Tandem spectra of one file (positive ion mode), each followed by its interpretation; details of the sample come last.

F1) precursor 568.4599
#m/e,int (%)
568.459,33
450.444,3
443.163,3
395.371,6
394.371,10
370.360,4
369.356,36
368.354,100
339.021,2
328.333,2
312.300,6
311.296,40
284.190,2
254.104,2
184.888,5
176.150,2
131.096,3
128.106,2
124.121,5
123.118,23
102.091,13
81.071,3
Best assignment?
C33H62NO6+; most likely C33H61NO6 as [M+H]+. No structure assigned. Eluted at 474 s.
Peaks: m/z 102.091 C5H12NO+; m/z 123.118 C9H15+; m/z 311.296 C20H39O2+; m/z 368.354 C23H46NO2+; m/z 394.371 C25H48NO2+ loss of C8H14O4; m/z 568.459 C33H62NO6+ (precursor)
Structure candidates for C33H61NO6 [M+H]+, most likely first: CCCCCCCCCCCCCCCCCC(=O)OCCN1C(C)(C)CC(OC(=O)CCC(=O)O)CC1(C)C (in silico), p=0.22; other, p=0.78

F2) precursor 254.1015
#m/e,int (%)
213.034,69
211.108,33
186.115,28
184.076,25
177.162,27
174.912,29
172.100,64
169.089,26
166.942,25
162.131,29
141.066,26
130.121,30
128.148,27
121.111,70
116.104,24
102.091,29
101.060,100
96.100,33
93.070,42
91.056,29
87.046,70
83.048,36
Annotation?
Unknown. Eluted at 482 s.

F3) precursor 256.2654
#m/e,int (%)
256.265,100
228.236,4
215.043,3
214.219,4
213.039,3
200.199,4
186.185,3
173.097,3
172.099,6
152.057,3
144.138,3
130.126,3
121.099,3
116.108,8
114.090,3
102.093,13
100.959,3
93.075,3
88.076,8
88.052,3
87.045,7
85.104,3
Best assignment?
Neutral losses: C2H4 to 228.236, C3H6 to 214.219. Low-mass fragments fit 88.076 C4H10NO+. Candidate ion formulas, none certain: C16H34NO+ (49% of fragment height). Eluted at 483 s.

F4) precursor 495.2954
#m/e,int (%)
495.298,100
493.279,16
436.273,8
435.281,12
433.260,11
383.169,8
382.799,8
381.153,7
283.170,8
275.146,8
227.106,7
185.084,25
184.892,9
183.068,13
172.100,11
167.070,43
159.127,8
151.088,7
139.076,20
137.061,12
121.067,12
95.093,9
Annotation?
Tentative composition C28H39N4O4+. This spectrum alone may not be enough to confirm it. Eluted at 492 s.
Peaks: m/z 137.061 C8H9O2+; m/z 139.076 C8H11O2+; m/z 151.088 C8H11N2O+; m/z 167.070 C9H11O3+; m/z 183.068 C10H7N4+; m/z 275.146 C20H19O+; m/z 283.170 C19H23O2+; m/z 381.153 C20H21N4O4+ loss of C8H18; m/z 383.169 C20H23N4O4+ loss of C8H16; m/z 433.260 C26H33N4O2+ loss of C2H6O2; m/z 495.298 C28H39N4O4+ (precursor)

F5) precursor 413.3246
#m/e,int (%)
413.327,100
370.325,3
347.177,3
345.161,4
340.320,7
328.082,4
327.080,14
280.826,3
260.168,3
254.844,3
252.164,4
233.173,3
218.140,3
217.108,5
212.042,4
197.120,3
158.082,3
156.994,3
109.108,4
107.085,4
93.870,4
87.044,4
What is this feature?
Low-mass fragments fit 87.044 C4H7O2+. Eluted at 493 s.

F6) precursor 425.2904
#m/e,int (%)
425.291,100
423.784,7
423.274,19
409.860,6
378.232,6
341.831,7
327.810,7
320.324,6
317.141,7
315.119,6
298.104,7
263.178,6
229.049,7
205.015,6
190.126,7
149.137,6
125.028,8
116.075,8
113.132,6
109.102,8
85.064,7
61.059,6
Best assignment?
Low-mass fragments fit 113.132 C8H17+, 109.102 C8H13+. Eluted at 509 s.

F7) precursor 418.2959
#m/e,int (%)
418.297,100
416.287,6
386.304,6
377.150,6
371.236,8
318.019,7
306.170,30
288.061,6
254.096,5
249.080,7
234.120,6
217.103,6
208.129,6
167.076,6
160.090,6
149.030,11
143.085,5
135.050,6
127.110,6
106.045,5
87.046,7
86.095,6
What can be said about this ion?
Low-mass fragments fit 87.046 C4H7O2+, 86.095 C5H12N+. Possible markers: 86.095 (leucine or isoleucine immonium). Eluted at 512 s.

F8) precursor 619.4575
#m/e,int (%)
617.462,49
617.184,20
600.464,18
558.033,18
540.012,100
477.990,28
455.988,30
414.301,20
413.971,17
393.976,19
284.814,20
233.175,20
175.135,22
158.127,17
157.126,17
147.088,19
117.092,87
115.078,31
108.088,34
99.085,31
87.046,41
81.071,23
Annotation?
Low-mass fragments fit 87.046 C4H7O2+, 81.071 C6H9+. Eluted at 516 s.

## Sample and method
Source given for the study: environmental samples
Instrument: maXis
Preparation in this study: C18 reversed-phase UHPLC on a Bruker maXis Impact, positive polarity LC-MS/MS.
Material: bacterial isolate
Setting: cave
Project: Cave Bacteria Metabolic Profiling
